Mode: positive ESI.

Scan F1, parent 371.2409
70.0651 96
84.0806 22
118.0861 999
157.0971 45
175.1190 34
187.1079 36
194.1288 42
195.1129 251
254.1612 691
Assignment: Low-mass fragments fit 118.0861 C5H12NO2+, 70.0651 C4H8N+. RT 79 s.

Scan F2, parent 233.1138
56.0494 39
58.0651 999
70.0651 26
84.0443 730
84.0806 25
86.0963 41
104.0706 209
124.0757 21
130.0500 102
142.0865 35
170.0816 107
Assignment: Likely gamma-Glutamyl-2-aminobutyric acid, CCC(NC(=O)CCC(N)C(=O)O)C(=O)O (C9H16N2O5, [M+H]+). Class: Carboxylic acids and derivatives. RT 70 s.
Peaks:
- 58.0651: C3H8N+
- 84.0443: C4H6NO+
- 86.0963: C5H12N+
- 104.0706: C4H10NO2+
- 130.0500: C5H8NO3+
- 170.0816: C8H12NO3+ (CH5NO2 lost)
Structure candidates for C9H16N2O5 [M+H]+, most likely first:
- gamma-Glutamyl-2-aminobutyric acid, CCC(NC(=O)CCC(N)C(=O)O)C(=O)O: 0.83
- other: 0.17

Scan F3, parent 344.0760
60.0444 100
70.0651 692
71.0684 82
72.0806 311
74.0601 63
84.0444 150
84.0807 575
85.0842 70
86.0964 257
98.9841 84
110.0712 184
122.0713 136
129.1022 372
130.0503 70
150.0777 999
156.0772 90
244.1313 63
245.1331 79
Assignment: Candidate ion formulas, none certain: C11H15N5O6P+ (87% of fragment height). Top candidate: [M+H]+ of C11H14N5O6P. Under C11H15N5O6P+: peaks explained: 156.0772 C6H10N3O2+, 150.0777 C6H8N5+, 130.0503 C5H8NO3+, 122.0713 C6H8N3+, 110.0712 C5H8N3+, 98.9841 H4O4P+, 86.0964 C5H12N+, 84.0807 C5H10N+, 84.0444 C4H6NO+, 74.0601 C3H8NO+, 72.0806 C4H10N+, 70.0651 C4H8N+, 60.0444 C2H6NO+. RT 73 s.

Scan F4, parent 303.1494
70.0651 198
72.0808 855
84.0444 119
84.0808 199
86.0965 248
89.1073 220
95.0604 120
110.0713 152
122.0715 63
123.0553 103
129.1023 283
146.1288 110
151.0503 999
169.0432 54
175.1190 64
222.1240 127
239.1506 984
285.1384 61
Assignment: Candidate ion formulas, none certain: C12H23N4O3S+ (100% of fragment height). Top candidate: [M+H]+ of C12H22N4O3S. Under C12H23N4O3S+: fragment formulas: 285.1384 C12H21N4O2S+, 239.1506 C11H19N4O2+, 222.1240 C11H16N3O2+, 175.1190 C6H15N4O2+, 169.0432 C7H9N2OS+, 151.0503 C7H7N2O2+, 146.1288 C6H16N3O+, 129.1023 C6H13N2O+, 123.0553 C6H7N2O+, 122.0715 C6H8N3+, 110.0713 C5H8N3+, 95.0604 C5H7N2+, 89.1073 C4H13N2+, 86.0965 C5H12N+, 84.0808 C5H10N+, 84.0444 C4H6NO+, 72.0808 C4H10N+, 70.0651 C4H8N+. RT 72 s.

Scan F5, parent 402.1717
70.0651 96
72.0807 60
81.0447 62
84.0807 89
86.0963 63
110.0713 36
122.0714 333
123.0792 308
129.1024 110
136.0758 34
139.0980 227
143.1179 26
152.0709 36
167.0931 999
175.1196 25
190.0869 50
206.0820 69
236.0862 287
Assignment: Low-mass fragments fit 139.0980 C6H11N4+, 129.1024 C6H13N2O+, 122.0714 C6H8N3+, 86.0963 C5H12N+, 84.0807 C5H10N+, 81.0447 C4H5N2+, 72.0807 C4H10N+, 70.0651 C4H8N+. Candidate ion formulas, none certain: C18H24N7O2S+ (100% of fragment height). RT 72 s.

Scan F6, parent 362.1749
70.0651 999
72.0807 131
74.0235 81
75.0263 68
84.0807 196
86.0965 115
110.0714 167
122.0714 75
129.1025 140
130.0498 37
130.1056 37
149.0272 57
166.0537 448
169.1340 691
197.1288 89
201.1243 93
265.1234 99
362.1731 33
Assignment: Low-mass fragments fit 169.1340 C9H17N2O+, 129.1025 C6H13N2O+, 122.0714 C6H8N3+, 110.0714 C5H8N3+, 86.0965 C5H12N+, 84.0807 C5H10N+, 74.0235 C2H4NO2+, 72.0807 C4H10N+, 70.0651 C4H8N+. Candidate ion formulas, none certain: C15H28N3O5S+ (89% of fragment height). RT 69 s.

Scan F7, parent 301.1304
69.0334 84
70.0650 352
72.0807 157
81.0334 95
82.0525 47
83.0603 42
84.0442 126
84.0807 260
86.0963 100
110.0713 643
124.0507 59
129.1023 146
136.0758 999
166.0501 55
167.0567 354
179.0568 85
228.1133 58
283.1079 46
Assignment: C15H17N4O3+; most likely C15H16N4O3 as [M+H]+. No structure assigned. A better scan would help confirm this. RT 75 s.
Peaks:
- 69.0334: C4H5O+
- 70.0650: C4H8N+
- 72.0807: C4H10N+
- 81.0334: C5H5O+
- 83.0603: C4H7N2+
- 84.0442: C4H6NO+
- 84.0807: C5H10N+
- 86.0963: C5H12N+
- 110.0713: C5H8N3+
- 124.0507: C5H6N3O+
- 136.0758: C8H10NO+
- 166.0501: C8H8NO3+
- 167.0567: C6H7N4O2+
- 179.0568: C7H7N4O2+
- 228.1133: C13H14N3O+ (C2H3NO2 lost)
Structure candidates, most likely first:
- O=C1NC(Cc2cnc[nH]2)C(=O)NC1Cc1ccc(O)cc1 as [M+H]+ (in silico): 0.17
- YH dipeptide, NC(Cc1ccc(O)cc1)C(=O)NC(Cc1cnc[nH]1)C(=O)O as [M+H-H2O]+: 0.05
- other: 0.78

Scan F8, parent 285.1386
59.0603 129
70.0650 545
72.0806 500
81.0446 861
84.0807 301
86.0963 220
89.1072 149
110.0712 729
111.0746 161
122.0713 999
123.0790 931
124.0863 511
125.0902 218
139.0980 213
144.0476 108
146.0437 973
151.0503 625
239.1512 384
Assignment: Ion formula probably C12H21N4O2S+. This ion alone may not settle the call. RT 77 s.
Peaks:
- 59.0603: C2H7N2+
- 70.0650: C4H8N+
- 72.0806: C4H10N+
- 81.0446: C4H5N2+
- 84.0807: C5H10N+
- 86.0963: C5H12N+
- 89.1072: C4H13N2+
- 110.0712: C5H8N3+
- 122.0713: C6H8N3+
- 123.0790: C6H9N3+•
- 124.0863: C6H10N3+
- 139.0980: C6H11N4+
- 144.0476: C6H10NOS+
- 151.0503: C7H7N2O2+
- 239.1512: C11H19N4O2+ (CH2S lost)

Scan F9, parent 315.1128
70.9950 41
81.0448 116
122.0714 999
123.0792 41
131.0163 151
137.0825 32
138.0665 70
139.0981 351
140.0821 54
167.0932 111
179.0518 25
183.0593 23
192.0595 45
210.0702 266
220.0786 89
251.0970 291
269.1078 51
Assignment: Ion formula probably C12H19N4O4S+. RT 67 s.
Peaks:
- 70.9950: C3H3S+
- 81.0448: C4H5N2+
- 122.0714: C6H8N3+
- 131.0163: C5H7O2S+
- 138.0665: C6H8N3O+
- 139.0981: C6H11N4+
- 140.0821: C6H10N3O+
- 167.0932: C7H11N4O+
- 192.0595: C9H10N3S+
- 210.0702: C9H12N3OS+
- 251.0970: C11H15N4OS+ (CH2O2 + H2O lost)
- 269.1078: C11H17N4O2S+ (CH2O2 lost)
Structure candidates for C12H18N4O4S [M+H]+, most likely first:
- CC(=C(CCO)S(=O)O)N(C=O)Cc1cnc(C)nc1N: 0.12
- other: 0.88

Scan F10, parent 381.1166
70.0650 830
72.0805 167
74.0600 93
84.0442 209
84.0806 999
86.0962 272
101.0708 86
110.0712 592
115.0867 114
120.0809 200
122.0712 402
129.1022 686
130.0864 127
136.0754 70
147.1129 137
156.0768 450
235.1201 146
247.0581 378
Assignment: Low-mass fragments fit 156.0768 C6H10N3O2+, 147.1129 C6H15N2O2+, 130.0864 C6H12NO2+, 129.1022 C6H13N2O+, 122.0712 C6H8N3+, 120.0809 C8H10N+, 115.0867 C5H11N2O+, 110.0712 C5H8N3+, 101.0708 C4H9N2O+, 86.0962 C5H12N+, 84.0806 C5H10N+, 84.0442 C4H6NO+, 74.0600 C3H8NO+, 72.0805 C4H10N+, 70.0650 C4H8N+. Candidate ion formulas, none certain: C14H17N6O7+ (98% of fragment height). RT 73 s.

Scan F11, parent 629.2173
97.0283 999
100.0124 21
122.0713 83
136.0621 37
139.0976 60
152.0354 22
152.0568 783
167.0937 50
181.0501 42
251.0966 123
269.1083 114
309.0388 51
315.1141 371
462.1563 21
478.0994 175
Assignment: Low-mass fragments fit 139.0976 C6H11N4+, 122.0713 C6H8N3+, 97.0283 C5H5O2+. RT 69 s.

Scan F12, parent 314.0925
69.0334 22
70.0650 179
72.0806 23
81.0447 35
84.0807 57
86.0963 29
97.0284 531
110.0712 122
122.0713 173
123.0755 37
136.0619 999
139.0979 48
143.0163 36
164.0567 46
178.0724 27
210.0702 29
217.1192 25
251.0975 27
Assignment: Tentatively 5'-Deoxy-5'-(methylsulfinyl)adenosine, C[S+]([O-])CC1OC(n2cnc3c(N)ncnc32)C(O)C1O (C11H15N5O4S, [M+H]+). RT 67 s.
Peaks:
- 70.0650: C4H8N+
- 84.0807: C5H10N+
- 97.0284: C5H5O2+
- 110.0712: C5H8N3+
- 122.0713: C6H8N3+
- 136.0619: C5H6N5+
- 139.0979: C6H11N4+
- 164.0567: C6H6N5O+
Structure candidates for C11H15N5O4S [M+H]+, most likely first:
- 5'-Deoxy-5'-(methylsulfinyl)adenosine, C[S+]([O-])CC1OC(n2cnc3c(N)ncnc32)C(O)C1O: 0.68
- other: 0.32

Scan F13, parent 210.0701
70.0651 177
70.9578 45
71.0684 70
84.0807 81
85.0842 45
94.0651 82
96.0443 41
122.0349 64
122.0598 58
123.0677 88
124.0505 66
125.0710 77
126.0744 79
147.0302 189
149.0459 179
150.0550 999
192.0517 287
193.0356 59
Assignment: Low-mass fragments fit 125.0710 C6H9N2O+, 124.0505 C5H6N3O+, 122.0349 C5H4N3O+, 94.0651 C6H8N+, 84.0807 C5H10N+, 70.0651 C4H8N+. RT 69 s.

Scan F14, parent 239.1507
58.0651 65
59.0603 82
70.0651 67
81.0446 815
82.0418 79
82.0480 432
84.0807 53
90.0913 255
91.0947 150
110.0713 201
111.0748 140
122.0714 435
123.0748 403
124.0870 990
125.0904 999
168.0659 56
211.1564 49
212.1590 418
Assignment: C11H19N4O2+; most likely C11H18N4O2 as [M+H]+. No structure assigned. A better scan would help confirm this. RT 68 s.
Peaks:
- 58.0651: C3H8N+
- 59.0603: C2H7N2+
- 70.0651: C4H8N+
- 81.0446: C4H5N2+
- 84.0807: C5H10N+
- 90.0913: C4H12NO+
- 110.0713: C5H8N3+
- 122.0714: C6H8N3+
- 124.0870: C6H10N3+
Structure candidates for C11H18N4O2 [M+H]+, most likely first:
- Cc1ncc(CN(C=O)C(C)CCO)c(N)n1 (in silico): 0.06
- CCC(CO)N(C=O)Cc1cnc(C)nc1N (in silico): 0.04
- other: 0.90

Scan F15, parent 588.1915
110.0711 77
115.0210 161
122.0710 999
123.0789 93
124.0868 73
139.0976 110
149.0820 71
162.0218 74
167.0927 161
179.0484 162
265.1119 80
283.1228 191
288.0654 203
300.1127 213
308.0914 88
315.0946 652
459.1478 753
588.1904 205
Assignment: C22H34N7O8S2+; most likely C22H33N7O8S2 as [M+H]+. No structure assigned. RT 80 s.
Peaks:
- 110.0711: C5H8N3+
- 115.0210: C5H7OS+
- 122.0710: C6H8N3+
- 124.0868: C6H10N3+
- 139.0976: C6H11N4+
- 149.0820: C7H9N4+
- 162.0218: C5H8NO3S+
- 167.0927: C7H11N4O+
- 265.1119: C12H17N4OS+
- 459.1478: C17H27N6O5S2+
- 588.1904: C22H34N7O8S2+ precursor
Structure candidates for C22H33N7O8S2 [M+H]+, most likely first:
- CC(=C(CCO)SSCC(NC(=O)CCC(N)C(=O)O)C(=O)NCC(=O)O)N(C=O)Cc1cnc(C)nc1N (in silico): 0.15
- other: 0.85

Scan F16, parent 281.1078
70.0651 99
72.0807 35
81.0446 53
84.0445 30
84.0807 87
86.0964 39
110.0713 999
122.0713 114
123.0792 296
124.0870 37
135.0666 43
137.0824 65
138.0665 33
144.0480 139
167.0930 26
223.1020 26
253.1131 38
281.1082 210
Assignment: C12H17N4O2S+; most likely C12H16N4O2S as [M+H]+. No structure assigned. RT 72 s.
Peaks:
- 70.0651: C4H8N+
- 81.0446: C4H5N2+
- 84.0807: C5H10N+
- 110.0713: C5H8N3+
- 122.0713: C6H8N3+
- 123.0792: C6H9N3+•
- 135.0666: C6H7N4+
- 137.0824: C6H9N4+
- 144.0480: C6H10NOS+
- 281.1082: C12H17N4O2S+ precursor
Structure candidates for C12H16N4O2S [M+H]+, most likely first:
- Cc1ncc(Cn2c(C)c(CCO)sc2=O)c(N)n1: 0.26
- other: 0.74

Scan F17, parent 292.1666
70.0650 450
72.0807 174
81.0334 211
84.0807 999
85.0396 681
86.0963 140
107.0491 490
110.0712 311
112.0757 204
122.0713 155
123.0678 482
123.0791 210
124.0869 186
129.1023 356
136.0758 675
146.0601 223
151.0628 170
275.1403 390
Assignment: Composition C15H22N3O3+; not identified further. A better scan would help confirm this. RT 75 s.
Peaks:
- 70.0650: C4H8N+
- 72.0807: C4H10N+
- 81.0334: C5H5O+
- 84.0807: C5H10N+
- 85.0396: C3H5N2O+
- 86.0963: C5H12N+
- 107.0491: C7H7O+
- 110.0712: C5H8N3+
- 112.0757: C6H10NO+
- 122.0713: C6H8N3+
- 123.0678: C7H9NO+•
- 123.0791: C6H9N3+•
- 124.0869: C6H10N3+
- 129.1023: C6H13N2O+
- 136.0758: C8H10NO+
- 146.0601: C9H8NO+
- 151.0628: C8H9NO2+•
- 275.1403: C15H19N2O3+ (NH3 lost)

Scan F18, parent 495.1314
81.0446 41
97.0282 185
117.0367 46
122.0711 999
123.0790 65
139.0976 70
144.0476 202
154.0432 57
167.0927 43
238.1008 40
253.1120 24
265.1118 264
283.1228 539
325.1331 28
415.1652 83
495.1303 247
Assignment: Low-mass fragments fit 139.0976 C6H11N4+, 122.0711 C6H8N3+, 97.0282 C5H5O2+. RT 68 s.

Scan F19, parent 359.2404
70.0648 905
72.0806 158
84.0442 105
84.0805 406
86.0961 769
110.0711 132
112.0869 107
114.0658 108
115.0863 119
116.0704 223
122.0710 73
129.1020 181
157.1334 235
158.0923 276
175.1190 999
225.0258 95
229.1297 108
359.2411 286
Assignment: Tentatively alanylisoleucylarginine, CCC(C)C(NC(=O)C(C)N)C(=O)NC(CCCN=C(N)N)C(=O)O or a related isomer (C15H30N6O4, [M+H]+). RT 74 s.
Peaks:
- 70.0648: C4H8N+
- 72.0806: C4H10N+
- 84.0442: C4H6NO+
- 84.0805: C5H10N+
- 86.0961: C5H12N+
- 110.0711: C5H8N3+
- 112.0869: C5H10N3+
- 114.0658: C4H8N3O+
- 115.0863: C5H11N2O+
- 116.0704: C5H10NO2+
- 122.0710: C6H8N3+
- 129.1020: C6H13N2O+
- 157.1334: C8H17N2O+
- 158.0923: C6H12N3O2+
- 175.1190: C6H15N4O2+
- 229.1297: C9H17N4O3+
- 359.2411: C15H31N6O4+ precursor
Structure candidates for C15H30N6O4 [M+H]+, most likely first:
- alanylleucylarginine, CC(C)CC(NC(=O)C(C)N)C(=O)NC(CCCN=C(N)N)C(=O)O: 0.07
- alanylisoleucylarginine, CCC(C)C(NC(=O)C(C)N)C(=O)NC(CCCN=C(N)N)C(=O)O: 0.04
- other: 0.89

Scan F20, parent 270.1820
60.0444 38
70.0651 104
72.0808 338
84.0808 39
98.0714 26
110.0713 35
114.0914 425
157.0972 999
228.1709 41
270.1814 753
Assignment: Candidate ion formulas, none certain: C13H24N3O3+ (97% of fragment height). Top candidate: [M+H]+ of C13H23N3O3. Under C13H24N3O3+: assigned ions: 228.1709 C11H22N3O2+, 157.0972 C7H13N2O2+, 114.0914 C6H12NO+, 72.0808 C4H10N+, 70.0651 C4H8N+. RT 79 s.

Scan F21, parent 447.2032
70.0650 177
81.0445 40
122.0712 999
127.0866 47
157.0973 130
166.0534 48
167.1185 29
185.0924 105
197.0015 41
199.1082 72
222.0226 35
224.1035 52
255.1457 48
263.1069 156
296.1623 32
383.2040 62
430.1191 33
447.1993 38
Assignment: Low-mass fragments fit 157.0973 C7H13N2O2+, 122.0712 C6H8N3+, 70.0650 C4H8N+. Candidate ion formulas, none certain: C17H31N6O6S+ (97% of fragment height). RT 69 s.

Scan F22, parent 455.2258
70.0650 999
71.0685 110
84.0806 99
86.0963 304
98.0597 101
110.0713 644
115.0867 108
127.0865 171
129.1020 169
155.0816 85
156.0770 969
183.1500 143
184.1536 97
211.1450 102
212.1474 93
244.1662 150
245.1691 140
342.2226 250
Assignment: Low-mass fragments fit 156.0770 C6H10N3O2+, 155.0816 C7H11N2O2+, 127.0865 C6H11N2O+, 115.0867 C5H11N2O+, 110.0713 C5H8N3+, 86.0963 C5H12N+, 84.0806 C5H10N+, 70.0650 C4H8N+. RT 75 s.

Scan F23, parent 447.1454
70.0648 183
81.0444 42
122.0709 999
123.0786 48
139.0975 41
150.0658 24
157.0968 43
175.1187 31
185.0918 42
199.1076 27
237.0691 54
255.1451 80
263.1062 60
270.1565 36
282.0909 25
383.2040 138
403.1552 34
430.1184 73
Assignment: Low-mass fragments fit 122.0709 C6H8N3+, 70.0648 C4H8N+. Candidate ion formulas, none certain: C19H23N6O5S+ (93% of fragment height). RT 68 s.

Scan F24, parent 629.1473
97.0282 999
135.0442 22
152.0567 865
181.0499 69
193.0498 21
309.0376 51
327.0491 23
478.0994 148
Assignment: C20H26N10O12P+; most likely C20H25N10O12P as [M+H]+. No structure assigned. RT 70 s.
Peaks:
- 97.0282: C5H5O2+
- 152.0567: C5H6N5O+
- 478.0994: C16H17N9O7P+
Structure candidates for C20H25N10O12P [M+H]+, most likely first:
- Nc1nc2c(ncn2C2OC(COP(=O)(O)OC3C(CO)OC(n4cnc5c(=O)[nH]c(N)nc54)C3O)C(O)C2O)c(=O)[nH]1: 0.26
- Nc1nc2c(ncn2C2OC(COP(=O)(O)OC3C(O)C(CO)OC3n3cnc4c(=O)[nH]c(N)nc43)C(O)C2O)c(=O)[nH]1: 0.15
- Nc1nc2c(ncn2C2OC(COP(=O)(O)OCC3OC(n4cnc5c(=O)[nH]c(N)nc54)C(O)C3O)C(O)C2O)c(=O)[nH]1: 0.09
- other: 0.50

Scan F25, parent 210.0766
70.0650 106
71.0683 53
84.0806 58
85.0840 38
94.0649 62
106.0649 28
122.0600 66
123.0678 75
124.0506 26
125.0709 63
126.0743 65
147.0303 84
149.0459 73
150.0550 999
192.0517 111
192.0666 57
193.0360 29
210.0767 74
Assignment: C10H12NO4+; most likely C10H11NO4 as [M+H]+. No structure assigned. RT 70 s.
Peaks:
- 70.0650: C4H8N+
- 94.0649: C6H8N+
- 122.0600: C7H8NO+ (C3H4O3 lost)
- 150.0550: C8H8NO2+ (C2H4O2 lost)
- 210.0767: C10H12NO4+ precursor

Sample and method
Organism: Escherichia coli
Instrument: Orbitrap ID-X
Preparation in this study: Culture extracts made by butanol extraction, XAD resin adsorption or methanol pellet extraction; non-targeted LC-MS/MS on an Orbitrap ID-X.
Extract: XAD resin
Method: Orbitrap ID-X LC-MS/MS
Title: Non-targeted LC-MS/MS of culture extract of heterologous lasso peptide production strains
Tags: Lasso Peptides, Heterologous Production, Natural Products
